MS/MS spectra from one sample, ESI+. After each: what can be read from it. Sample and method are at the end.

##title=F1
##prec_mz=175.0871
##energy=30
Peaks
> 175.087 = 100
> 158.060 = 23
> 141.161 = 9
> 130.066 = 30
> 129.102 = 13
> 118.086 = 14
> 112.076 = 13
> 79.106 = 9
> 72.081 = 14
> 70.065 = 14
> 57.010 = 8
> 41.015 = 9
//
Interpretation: Composition C10H11N2O+; not identified further. A better scan would help confirm this.

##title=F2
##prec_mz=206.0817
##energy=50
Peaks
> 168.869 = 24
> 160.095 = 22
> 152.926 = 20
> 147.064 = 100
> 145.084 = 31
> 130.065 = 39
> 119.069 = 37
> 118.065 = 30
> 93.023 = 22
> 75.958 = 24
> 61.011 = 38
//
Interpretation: Best ion formula, uncertain: C11H12NO3+. A better scan would help confirm this. Some main peaks are unassigned, so the spectrum may be mixed.

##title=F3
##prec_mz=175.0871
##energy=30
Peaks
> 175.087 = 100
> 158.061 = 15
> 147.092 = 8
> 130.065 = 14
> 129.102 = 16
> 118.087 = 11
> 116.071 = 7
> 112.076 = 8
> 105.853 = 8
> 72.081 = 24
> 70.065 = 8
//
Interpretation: Composition C10H11N2O+; not identified further. A better scan would help confirm this.

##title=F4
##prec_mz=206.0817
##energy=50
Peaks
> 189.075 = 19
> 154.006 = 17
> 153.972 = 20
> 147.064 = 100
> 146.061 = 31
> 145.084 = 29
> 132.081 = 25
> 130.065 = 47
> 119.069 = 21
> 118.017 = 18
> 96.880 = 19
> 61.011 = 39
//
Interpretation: Best ion formula, uncertain: C11H12NO3+. Some main peaks are unassigned, so the spectrum may be mixed.

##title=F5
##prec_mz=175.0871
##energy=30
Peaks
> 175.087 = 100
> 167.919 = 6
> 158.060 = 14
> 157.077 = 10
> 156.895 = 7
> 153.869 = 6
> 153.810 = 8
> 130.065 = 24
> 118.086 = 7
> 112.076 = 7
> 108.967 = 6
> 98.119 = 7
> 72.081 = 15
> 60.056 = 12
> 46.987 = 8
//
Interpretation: Composition C10H11N2O+; not identified further. A better scan would help confirm this.

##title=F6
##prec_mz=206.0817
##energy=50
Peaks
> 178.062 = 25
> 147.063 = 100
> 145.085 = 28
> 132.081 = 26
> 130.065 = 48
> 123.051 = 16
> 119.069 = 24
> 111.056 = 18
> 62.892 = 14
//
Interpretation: Best ion formula, uncertain: C11H12NO3+. A better scan would help confirm this. Some main peaks are unassigned, so the spectrum may be mixed.

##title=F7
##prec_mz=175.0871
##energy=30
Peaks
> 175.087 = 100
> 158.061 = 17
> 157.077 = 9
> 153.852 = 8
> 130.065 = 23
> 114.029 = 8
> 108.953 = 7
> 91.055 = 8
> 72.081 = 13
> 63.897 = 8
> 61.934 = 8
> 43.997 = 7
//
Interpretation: Composition C10H11N2O+; not identified further. A better scan would help confirm this.

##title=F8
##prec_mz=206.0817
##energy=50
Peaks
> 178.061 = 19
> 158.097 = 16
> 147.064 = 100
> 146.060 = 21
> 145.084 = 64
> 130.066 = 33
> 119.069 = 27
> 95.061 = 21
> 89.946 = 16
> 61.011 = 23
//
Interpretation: Composition C11H12NO3+; not identified further. Some main peaks are unassigned, so the spectrum may be mixed.

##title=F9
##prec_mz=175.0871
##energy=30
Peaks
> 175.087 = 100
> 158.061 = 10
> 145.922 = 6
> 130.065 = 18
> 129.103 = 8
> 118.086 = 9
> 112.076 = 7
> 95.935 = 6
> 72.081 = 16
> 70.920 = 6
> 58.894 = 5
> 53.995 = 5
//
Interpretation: Composition C10H11N2O+; not identified further. A better scan would help confirm this.

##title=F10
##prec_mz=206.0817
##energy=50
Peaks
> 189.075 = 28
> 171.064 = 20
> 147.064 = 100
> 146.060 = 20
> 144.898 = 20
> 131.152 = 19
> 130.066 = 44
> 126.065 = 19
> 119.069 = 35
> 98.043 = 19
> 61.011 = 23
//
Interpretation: Best ion formula, uncertain: C11H12NO3+. A better scan would help confirm this. Some main peaks are unassigned, so the spectrum may be mixed.

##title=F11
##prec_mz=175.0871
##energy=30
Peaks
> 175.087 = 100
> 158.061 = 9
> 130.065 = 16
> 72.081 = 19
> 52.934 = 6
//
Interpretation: Best ion formula, uncertain: C10H11N2O+.

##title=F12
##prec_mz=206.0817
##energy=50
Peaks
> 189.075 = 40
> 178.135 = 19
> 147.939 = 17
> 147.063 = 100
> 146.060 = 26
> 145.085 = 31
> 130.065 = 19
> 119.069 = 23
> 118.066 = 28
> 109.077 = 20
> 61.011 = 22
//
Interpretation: Composition C11H12NO3+; not identified further. Some main peaks are unassigned, so the spectrum may be mixed.

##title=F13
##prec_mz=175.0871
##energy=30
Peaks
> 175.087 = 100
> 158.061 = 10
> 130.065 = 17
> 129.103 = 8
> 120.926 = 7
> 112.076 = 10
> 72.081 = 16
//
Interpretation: Best ion formula, uncertain: C10H11N2O+.

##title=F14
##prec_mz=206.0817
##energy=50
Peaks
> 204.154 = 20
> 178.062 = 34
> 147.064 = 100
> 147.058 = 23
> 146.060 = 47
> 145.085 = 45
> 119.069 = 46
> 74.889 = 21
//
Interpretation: Composition C11H12NO3+; not identified further. Some main peaks are unassigned, so the spectrum may be mixed.

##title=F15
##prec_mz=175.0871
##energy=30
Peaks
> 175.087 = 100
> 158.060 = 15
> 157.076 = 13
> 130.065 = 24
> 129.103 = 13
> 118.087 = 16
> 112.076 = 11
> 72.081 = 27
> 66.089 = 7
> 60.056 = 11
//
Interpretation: Composition C10H11N2O+; not identified further. A better scan would help confirm this.

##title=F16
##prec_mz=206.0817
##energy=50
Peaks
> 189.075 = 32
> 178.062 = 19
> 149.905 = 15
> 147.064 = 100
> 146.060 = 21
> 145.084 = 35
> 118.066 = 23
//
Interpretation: Composition C11H12NO3+; not identified further. Some main peaks are unassigned, so the spectrum may be mixed.

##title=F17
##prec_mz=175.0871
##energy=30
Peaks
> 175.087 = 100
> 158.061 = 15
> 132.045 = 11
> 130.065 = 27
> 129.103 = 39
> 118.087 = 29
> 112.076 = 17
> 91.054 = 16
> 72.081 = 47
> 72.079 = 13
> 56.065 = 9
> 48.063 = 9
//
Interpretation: Best ion formula, uncertain: C10H11N2O+.

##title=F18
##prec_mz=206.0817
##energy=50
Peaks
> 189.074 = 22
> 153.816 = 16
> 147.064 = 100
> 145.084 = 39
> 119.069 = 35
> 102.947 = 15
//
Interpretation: Best ion formula, uncertain: C11H12NO3+. A better scan would help confirm this. Some main peaks are unassigned, so the spectrum may be mixed.

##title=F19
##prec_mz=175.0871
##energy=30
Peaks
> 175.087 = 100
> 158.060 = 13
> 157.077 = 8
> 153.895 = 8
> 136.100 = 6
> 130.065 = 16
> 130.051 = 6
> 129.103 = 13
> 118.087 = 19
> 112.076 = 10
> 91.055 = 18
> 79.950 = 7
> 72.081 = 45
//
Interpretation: Composition C10H11N2O+; not identified further. A better scan would help confirm this.

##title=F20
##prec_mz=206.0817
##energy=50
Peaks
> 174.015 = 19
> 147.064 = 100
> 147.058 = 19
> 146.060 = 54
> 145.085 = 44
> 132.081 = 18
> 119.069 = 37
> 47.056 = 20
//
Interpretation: Composition C11H12NO3+; not identified further. Some main peaks are unassigned, so the spectrum may be mixed.

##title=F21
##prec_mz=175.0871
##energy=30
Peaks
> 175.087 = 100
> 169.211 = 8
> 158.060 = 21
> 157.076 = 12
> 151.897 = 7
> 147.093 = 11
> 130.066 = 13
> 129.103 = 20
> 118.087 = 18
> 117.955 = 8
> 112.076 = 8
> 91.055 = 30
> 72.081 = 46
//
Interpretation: Best ion formula, uncertain: C10H11N2O+.

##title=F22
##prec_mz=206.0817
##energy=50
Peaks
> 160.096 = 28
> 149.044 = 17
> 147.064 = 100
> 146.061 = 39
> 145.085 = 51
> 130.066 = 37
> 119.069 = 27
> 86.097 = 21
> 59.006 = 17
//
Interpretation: Best ion formula, uncertain: C11H12NO3+. A better scan would help confirm this. Some main peaks are unassigned, so the spectrum may be mixed.

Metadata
Organism: Bacteroides uniformis
Mass spectrometer: Thermo Orbitrap Exploris 480
Sample: strain: strain G7; medium: tryptic soy broth; material: culture supernatant; sample source: Human gut bacteria; condition: Control; chromatography: Reversed phase; CORTECS UPLC T3 (50 x 2.1mm, 1.6um)
Dataset: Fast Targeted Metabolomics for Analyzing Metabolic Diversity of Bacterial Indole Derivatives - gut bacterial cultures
